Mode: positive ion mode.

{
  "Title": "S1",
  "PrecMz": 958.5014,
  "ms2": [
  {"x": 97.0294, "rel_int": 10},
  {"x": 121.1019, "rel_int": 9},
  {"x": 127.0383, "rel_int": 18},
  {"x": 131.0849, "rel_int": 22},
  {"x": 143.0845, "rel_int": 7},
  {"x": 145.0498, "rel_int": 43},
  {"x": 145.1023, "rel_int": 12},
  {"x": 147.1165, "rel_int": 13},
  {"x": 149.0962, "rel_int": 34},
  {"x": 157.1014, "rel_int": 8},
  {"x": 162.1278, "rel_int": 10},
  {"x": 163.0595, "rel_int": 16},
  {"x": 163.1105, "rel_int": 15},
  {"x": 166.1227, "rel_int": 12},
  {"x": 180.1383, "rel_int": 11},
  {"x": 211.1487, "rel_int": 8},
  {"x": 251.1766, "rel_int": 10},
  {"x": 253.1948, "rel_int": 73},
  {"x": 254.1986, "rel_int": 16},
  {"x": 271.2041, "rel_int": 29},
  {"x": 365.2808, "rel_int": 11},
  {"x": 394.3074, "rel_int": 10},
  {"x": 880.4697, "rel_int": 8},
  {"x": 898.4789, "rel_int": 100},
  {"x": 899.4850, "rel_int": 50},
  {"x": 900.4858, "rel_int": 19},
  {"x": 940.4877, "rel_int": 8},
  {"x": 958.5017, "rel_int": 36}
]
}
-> Tentative composition C47H76NO19+. Observed at 3.4 min.
Annotated peaks: 97.0294 C5H5O2+; 121.1019 C9H13+; 127.0383 C6H7O3+; 131.0849 C10H11+; 143.0845 C11H11+; 145.0498 C6H9O4+; 145.1023 C11H13+; 147.1165 C11H15+; 149.0962 C10H13O+; 157.1014 C12H13+; 162.1278 C11H16N+; 163.0595 C6H11O5+; 163.1105 C11H15O+; 166.1227 C10H16NO+; 180.1383 C11H18NO+; 211.1487 C16H19+; 253.1948 C19H25+; 271.2041 C19H27O+; 880.4697 C45H70NO16+ (loss of C2H6O3); 898.4789 C45H72NO17+ (loss of C2H4O2); 940.4877 C47H74NO18+ (loss of H2O); 958.5017 C47H76NO19+ precursor

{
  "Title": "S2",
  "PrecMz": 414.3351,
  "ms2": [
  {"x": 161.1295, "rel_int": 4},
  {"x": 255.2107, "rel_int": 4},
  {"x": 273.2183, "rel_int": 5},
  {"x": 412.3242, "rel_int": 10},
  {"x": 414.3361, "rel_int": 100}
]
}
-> Composition C27H44NO2+; not identified further. Observed at 3.8 min.

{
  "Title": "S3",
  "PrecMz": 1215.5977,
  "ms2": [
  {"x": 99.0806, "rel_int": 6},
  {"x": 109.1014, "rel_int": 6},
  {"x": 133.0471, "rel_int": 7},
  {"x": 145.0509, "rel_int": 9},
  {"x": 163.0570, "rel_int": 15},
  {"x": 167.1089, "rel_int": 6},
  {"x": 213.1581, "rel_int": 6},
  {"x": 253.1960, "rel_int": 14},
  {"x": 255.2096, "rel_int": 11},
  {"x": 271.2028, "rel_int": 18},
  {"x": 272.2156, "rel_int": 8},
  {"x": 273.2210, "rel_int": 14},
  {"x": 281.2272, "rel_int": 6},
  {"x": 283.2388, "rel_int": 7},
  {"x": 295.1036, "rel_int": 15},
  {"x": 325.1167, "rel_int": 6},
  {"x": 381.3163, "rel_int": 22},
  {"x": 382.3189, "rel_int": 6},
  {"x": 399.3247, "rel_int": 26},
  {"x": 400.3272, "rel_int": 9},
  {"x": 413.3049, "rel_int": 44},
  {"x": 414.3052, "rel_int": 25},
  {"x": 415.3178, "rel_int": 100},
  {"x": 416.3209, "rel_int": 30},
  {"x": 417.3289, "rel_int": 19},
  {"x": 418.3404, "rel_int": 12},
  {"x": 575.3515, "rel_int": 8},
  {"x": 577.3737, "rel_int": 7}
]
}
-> Tentative composition C56H95O28+. Observed at 3.3 min.
Chance of each structure for C56H94O28 [M+H]+: Uttroside B, CC(CCC1(O)OC2CC3C4CCC5CC(OC6OC(CO)C(OC7OC(CO)C(O)C(OC8OCC(O)C(O)C8O)C7OC7OC(CO)C(O)C(O)C7O)C(O)C6O)CCC5(C)C4CCC3(C)C2C1C)COC1OC(CO)C(O)C(O)C1O, p=0.40; CC(CCC1(O)OC2CC3C4CCC5CC(OC6OC(CO)C(OC7OC(CO)C(OC8OCC(O)C(O)C8O)C(O)C7O)C(OC7OC(CO)C(O)C(O)C7O)C6O)CCC5(C)C4CCC3(C)C2C1C)COC1OC(CO)C(O)C(O)C1O, p=0.07; CC(CCC1(O)OC2CC3C4CCC5CC(OC6OC(CO)C(OC7OC(COC8OCC(O)C(O)C8O)C(OC8OC(CO)C(O)C(O)C8O)C(O)C7O)C(O)C6O)CCC5(C)C4CCC3(C)C2C1C)COC1OC(CO)C(O)C(O)C1O, p=0.04; none of these, p=0.49
Annotated peaks: 99.0806 C6H11O+; 109.1014 C8H13+; 145.0509 C6H9O4+; 253.1960 C19H25+; 255.2096 C19H27+; 273.2210 C19H29O+; 281.2272 C21H29+; 295.1036 C11H19O9+; 381.3163 C27H41O+; 399.3247 C27H43O2+; 413.3049 C27H41O3+; 415.3178 C27H43O3+

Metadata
Organism or sample type: Solanum lycopersicum
Acquired on: maXis
Study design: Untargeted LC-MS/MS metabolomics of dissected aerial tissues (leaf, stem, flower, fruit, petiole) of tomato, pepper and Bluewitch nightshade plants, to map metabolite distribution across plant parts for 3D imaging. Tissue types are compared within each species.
Material: petiole
Method: maXis QTOF, C18, positive mode
Dataset: 3D Nightshade MaXis
Keywords: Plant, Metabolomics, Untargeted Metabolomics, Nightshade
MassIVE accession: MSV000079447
